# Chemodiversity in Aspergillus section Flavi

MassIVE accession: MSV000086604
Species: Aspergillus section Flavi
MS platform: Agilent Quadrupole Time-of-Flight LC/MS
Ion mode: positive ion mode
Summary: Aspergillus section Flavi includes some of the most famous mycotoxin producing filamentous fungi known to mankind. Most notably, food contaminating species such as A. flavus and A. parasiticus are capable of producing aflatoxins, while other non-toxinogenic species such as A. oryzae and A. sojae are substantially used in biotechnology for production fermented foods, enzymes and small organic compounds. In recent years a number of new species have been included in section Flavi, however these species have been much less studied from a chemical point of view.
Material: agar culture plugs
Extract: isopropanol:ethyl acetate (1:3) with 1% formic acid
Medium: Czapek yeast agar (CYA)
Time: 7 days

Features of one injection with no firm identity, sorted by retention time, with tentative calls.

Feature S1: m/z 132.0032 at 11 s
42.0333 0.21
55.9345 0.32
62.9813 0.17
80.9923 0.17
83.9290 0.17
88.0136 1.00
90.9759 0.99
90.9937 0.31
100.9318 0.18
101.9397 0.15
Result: Likely inorganic or metal-containing ion. A better scan would help confirm this. Confidence 0.78.

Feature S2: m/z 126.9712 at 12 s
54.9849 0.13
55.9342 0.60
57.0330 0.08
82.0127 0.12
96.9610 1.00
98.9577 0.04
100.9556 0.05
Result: Likely inorganic or metal-containing ion. Confidence 0.80.

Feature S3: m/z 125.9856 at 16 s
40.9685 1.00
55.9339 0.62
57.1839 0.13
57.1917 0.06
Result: Likely inorganic or metal-containing ion. A better scan would help confirm this. Confidence 0.78.

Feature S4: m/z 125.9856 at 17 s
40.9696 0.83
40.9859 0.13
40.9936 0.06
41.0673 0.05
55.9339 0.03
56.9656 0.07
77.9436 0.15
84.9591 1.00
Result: Likely inorganic or metal-containing ion. Confidence 0.80.

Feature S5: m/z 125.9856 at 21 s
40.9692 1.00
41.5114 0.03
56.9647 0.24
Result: Likely inorganic or metal-containing ion. A better scan would help confirm this. Confidence 0.78.

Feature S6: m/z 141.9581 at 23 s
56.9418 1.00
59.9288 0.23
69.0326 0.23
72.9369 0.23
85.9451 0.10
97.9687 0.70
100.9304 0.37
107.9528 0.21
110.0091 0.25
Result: Likely inorganic or metal-containing ion. Confidence 0.80.

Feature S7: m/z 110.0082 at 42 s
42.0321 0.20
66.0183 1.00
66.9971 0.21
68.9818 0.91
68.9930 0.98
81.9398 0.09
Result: Ion formula probably CH4NO5+. Some main peaks are unassigned, so the spectrum may be mixed.

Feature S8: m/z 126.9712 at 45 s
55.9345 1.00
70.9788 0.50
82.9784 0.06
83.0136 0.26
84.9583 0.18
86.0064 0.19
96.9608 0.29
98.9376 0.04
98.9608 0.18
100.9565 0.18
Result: Likely inorganic or metal-containing ion. Confidence 0.80.

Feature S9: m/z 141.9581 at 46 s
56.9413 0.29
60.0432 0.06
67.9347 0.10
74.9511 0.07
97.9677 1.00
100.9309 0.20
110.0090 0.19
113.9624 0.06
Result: Likely inorganic or metal-containing ion. Confidence 0.80.

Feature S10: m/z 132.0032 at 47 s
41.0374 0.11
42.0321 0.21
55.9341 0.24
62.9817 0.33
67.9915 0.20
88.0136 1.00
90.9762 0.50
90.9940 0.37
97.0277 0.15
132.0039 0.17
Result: Likely inorganic or metal-containing ion. A better scan would help confirm this. Confidence 0.78.

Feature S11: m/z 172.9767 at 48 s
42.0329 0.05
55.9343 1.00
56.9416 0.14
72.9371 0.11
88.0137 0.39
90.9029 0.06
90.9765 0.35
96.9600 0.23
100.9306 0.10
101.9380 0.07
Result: Likely inorganic or metal-containing ion. Confidence 0.80.

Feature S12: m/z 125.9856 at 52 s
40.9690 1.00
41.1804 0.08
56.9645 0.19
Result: Likely inorganic or metal-containing ion. A better scan would help confirm this. Confidence 0.78.

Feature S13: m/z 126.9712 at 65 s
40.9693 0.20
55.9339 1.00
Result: Ion formula probably C3H5Cl2O+. A better scan would help confirm this. Some main peaks are unassigned, so the spectrum may be mixed.

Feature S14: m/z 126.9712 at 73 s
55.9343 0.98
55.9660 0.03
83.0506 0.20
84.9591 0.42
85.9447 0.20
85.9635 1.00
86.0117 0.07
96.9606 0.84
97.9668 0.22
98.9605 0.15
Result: Ion formula probably C3H5Cl2O+. A better scan would help confirm this. Some main peaks are unassigned, so the spectrum may be mixed.

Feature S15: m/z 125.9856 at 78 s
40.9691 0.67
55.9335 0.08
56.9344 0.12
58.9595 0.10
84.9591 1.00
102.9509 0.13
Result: Likely inorganic or metal-containing ion. Confidence 0.80.
